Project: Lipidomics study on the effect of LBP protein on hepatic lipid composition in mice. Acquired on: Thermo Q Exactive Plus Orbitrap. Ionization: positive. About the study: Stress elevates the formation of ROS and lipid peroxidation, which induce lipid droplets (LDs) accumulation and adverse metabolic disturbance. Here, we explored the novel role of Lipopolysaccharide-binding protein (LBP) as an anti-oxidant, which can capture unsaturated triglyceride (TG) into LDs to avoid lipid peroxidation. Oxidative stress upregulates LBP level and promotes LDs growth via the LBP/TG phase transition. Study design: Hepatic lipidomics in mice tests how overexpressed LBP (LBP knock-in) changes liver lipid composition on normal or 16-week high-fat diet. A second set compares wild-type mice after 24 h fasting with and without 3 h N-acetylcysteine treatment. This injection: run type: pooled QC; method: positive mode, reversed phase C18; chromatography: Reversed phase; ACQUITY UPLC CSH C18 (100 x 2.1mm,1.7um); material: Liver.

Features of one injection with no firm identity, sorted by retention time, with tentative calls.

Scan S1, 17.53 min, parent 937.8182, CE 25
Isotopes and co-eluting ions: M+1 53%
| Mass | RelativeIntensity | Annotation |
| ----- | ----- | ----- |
| 81.0709 | 1 | C6H9+ |
| 83.0865 | 1 | C6H11+ |
| 95.0865 | 2 | C7H11+ |
| 97.1019 | 1 | C7H13+ |
| 109.1020 | 1 | C8H13+ |
| 577.5208 | 3 | C35H70NaO4+ |
| 579.5333 | 1 |  |
| 599.5048 | 4 | C37H68NaO4+ |
| 605.5501 | 1 |  |
| 627.5369 | 2 | C39H72NaO4+ |
| 633.5847 | 3 |  |
| 636.5945 | 1 |  |
| 653.5503 | 1 |  |
| 655.5663 | 4 |  |
| 659.5997 | 3 | C41H80NaO4+ |
| 663.6136 | 1 |  |
| 681.5837 | 4 | C43H78NaO4+ |
| 937.8231 | 100 | C59H110NaO6+ (precursor) |
ID: Best ion formula, uncertain: C59H110NaO6+. Likely class: Glycerolipids.

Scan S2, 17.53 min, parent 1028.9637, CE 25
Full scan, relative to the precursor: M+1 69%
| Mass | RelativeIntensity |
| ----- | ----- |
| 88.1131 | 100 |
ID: Best ion formula, uncertain: C66H126NO6+.

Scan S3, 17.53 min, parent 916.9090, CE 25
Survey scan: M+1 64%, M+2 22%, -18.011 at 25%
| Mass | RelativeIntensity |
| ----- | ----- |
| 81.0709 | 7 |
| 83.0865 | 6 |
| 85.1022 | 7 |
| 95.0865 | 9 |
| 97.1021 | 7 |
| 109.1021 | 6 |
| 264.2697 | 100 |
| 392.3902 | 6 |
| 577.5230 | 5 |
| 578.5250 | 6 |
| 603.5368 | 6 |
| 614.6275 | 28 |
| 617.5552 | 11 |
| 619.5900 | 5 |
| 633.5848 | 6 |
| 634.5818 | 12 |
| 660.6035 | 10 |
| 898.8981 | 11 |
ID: Best ion formula, uncertain: C60H118NO4+.

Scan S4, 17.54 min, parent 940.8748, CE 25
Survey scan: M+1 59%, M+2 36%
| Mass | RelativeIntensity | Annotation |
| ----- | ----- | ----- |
| 81.0709 | 19 | C6H9+ |
| 83.0865 | 29 | C6H11+ |
| 85.1022 | 66 | C6H13+ |
| 95.0864 | 22 | C7H11+ |
| 97.1021 | 31 | C7H13+ |
| 109.1021 | 16 | C8H13+ |
| 111.1178 | 17 | C8H15+ |
| 315.2695 | 14 |  |
| 563.5422 | 20 | C37H71O3+ |
| 591.5740 | 100 | C39H75O3+ |
| 594.5938 | 29 |  |
| 595.5960 | 22 |  |
| 639.5725 | 18 |  |
| 641.5909 | 33 | C43H77O3+ |
| 643.6085 | 12 | C43H79O3+ |
| 653.5519 | 16 |  |
| 655.5640 | 22 |  |
| 681.5861 | 12 |  |
ID: Best ion formula, uncertain: C61H114NO5+.

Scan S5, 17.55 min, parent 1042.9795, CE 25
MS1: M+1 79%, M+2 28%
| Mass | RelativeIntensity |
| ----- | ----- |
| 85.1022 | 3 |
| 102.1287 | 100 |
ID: Ion formula C67H128NO6+; adduct and structure open.

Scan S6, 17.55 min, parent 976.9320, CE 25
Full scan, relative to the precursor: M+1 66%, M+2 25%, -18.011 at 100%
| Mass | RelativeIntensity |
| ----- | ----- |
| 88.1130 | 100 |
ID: Best ion formula, uncertain: C62H122NO6+. A better scan would help confirm this.

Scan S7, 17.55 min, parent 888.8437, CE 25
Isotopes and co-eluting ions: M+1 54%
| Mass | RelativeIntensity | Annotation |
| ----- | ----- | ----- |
| 81.0709 | 22 | C6H9+ |
| 83.0865 | 16 | C6H11+ |
| 85.1021 | 72 | C6H13+ |
| 95.0864 | 24 | C7H11+ |
| 97.1021 | 17 | C7H13+ |
| 109.1019 | 17 | C8H13+ |
| 264.2701 | 13 | C18H34N+ |
| 537.5254 | 22 |  |
| 565.5579 | 53 |  |
| 573.4868 | 12 |  |
| 575.5062 | 14 | C37H67O4+ |
| 587.5430 | 29 | C39H71O3+ |
| 589.5218 | 100 | C38H69O4+ |
| 591.5638 | 50 |  |
| 593.5891 | 69 |  |
| 601.5222 | 65 |  |
| 603.5370 | 46 |  |
| 615.5764 | 62 | C41H75O3+ |
ID: Best ion formula, uncertain: C57H110NO5+.

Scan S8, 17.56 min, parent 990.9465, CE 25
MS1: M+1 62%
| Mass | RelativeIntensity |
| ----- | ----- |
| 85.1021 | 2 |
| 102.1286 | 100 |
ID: Best ion formula, uncertain: C63H124NO6+.

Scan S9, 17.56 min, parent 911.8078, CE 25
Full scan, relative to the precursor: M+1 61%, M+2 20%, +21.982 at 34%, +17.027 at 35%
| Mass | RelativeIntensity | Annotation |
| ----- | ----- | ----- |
| 95.0865 | 2 | C7H11+ |
| 577.5211 | 4 | C35H70NaO4+ |
| 579.5294 | 2 |  |
| 580.5307 | 2 |  |
| 581.5370 | 1 |  |
| 599.5037 | 5 | C37H68NaO4+ |
| 605.5524 | 2 | C37H74NaO4+ |
| 607.5671 | 3 | C37H76NaO4+ |
| 609.5708 | 2 |  |
| 610.5783 | 2 |  |
| 611.5810 | 1 |  |
| 627.5353 | 2 | C39H72NaO4+ |
| 629.5505 | 3 |  |
| 633.5859 | 3 |  |
| 636.5938 | 2 |  |
| 637.5982 | 2 |  |
| 655.5669 | 5 | C41H76NaO4+ |
| 911.8066 | 100 | C57H108NaO6+ (precursor) |
ID: Best ion formula, uncertain: C57H108NaO6+.

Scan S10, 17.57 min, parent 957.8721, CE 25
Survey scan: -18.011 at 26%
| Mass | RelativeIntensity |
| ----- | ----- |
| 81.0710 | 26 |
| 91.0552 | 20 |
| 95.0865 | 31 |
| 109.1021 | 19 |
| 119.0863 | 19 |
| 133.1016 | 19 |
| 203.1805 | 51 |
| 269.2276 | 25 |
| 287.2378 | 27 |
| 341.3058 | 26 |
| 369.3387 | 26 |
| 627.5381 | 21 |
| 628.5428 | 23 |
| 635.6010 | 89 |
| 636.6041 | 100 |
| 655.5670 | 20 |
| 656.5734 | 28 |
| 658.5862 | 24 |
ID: Ion formula C61H114NO6+; adduct and structure open. What was isolated is the M+1 isotope of that ion.

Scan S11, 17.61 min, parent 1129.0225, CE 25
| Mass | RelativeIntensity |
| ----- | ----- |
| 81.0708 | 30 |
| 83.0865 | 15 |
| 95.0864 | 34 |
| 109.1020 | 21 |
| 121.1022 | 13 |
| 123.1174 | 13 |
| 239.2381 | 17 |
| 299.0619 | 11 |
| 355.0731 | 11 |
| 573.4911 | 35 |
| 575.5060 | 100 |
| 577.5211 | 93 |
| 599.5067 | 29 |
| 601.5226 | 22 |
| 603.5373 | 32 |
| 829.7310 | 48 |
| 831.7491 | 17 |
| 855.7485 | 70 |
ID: By mass alone: 123.1174 C9H15+, 121.1022 C9H13+, 109.1020 C8H13+, 95.0864 C7H11+, 83.0865 C6H11+, 81.0708 C6H9+. Formula: undetermined. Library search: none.

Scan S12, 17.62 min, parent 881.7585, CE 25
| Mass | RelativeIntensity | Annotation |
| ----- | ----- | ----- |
| 81.0709 | 13 | C6H9+ |
| 83.0865 | 11 | C6H11+ |
| 85.1021 | 14 | C6H13+ |
| 95.0865 | 20 | C7H11+ |
| 97.1021 | 12 | C7H13+ |
| 109.1020 | 15 | C8H13+ |
| 111.1177 | 6 | C8H15+ |
| 123.1176 | 8 | C9H15+ |
| 137.1331 | 5 | C10H17+ |
| 239.2378 | 10 |  |
| 267.2691 | 7 |  |
| 551.5059 | 27 |  |
| 552.5097 | 17 |  |
| 579.5372 | 100 |  |
| 580.5406 | 72 |  |
| 607.5686 | 90 | C37H76NaO4+ |
| 608.5724 | 72 |  |
| 881.7597 | 44 | C55H102NaO6+ (precursor) |
ID: C55H102NaO6+; most likely C55H102O6 as [M+Na]+. No structure assigned. The spectrum may be mixed.

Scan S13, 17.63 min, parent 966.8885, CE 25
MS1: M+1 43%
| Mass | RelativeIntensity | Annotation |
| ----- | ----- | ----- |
| 81.0708 | 30 | C6H9+ |
| 83.0865 | 30 | C6H11+ |
| 85.1021 | 87 | C6H13+ |
| 88.1131 | 16 | C5H14N+ |
| 95.0864 | 28 | C7H11+ |
| 97.1022 | 38 | C7H13+ |
| 102.1286 | 83 | C6H16N+ |
| 109.1022 | 20 | C8H13+ |
| 111.1179 | 20 | C8H15+ |
| 313.2513 | 19 |  |
| 591.5738 | 48 |  |
| 617.5980 | 16 |  |
| 619.6052 | 100 |  |
| 645.6221 | 65 |  |
| 651.5363 | 23 |  |
| 667.6067 | 58 | C43H80NaO3+ |
| 679.5690 | 15 |  |
| 881.7609 | 26 |  |
ID: Best ion formula, uncertain: C61H117NNaO5+. Another ion of the same compound would help confirm this.

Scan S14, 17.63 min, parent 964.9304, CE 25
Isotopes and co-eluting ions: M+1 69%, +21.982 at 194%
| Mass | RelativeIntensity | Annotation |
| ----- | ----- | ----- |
| 81.0710 | 6 | C6H9+ |
| 85.1021 | 10 | C6H13+ |
| 95.0862 | 7 | C7H11+ |
| 102.1286 | 100 |  |
| 241.1984 | 8 |  |
| 602.5281 | 6 |  |
| 623.5020 | 8 |  |
| 624.5075 | 12 |  |
| 630.5557 | 7 |  |
| 651.5394 | 10 |  |
| 652.5402 | 14 |  |
| 658.5877 | 6 |  |
| 660.6009 | 7 |  |
| 679.5688 | 7 |  |
| 680.5662 | 7 |  |
| 681.5847 | 7 |  |
| 682.5874 | 17 |  |
| 684.6016 | 9 |  |
ID: Best ion formula, uncertain: C61H122NO6+.

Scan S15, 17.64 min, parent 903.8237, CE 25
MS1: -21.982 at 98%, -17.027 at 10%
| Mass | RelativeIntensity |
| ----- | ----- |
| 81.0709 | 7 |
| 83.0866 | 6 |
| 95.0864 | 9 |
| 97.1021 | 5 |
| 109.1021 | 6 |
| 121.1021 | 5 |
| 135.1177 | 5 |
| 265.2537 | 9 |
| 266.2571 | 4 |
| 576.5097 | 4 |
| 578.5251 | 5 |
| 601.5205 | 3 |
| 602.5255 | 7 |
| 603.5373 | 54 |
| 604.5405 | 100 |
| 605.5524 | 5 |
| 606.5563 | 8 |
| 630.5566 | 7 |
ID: Ion formula C57H108NO6+; adduct and structure open. What was isolated is the M+1 isotope of that ion.
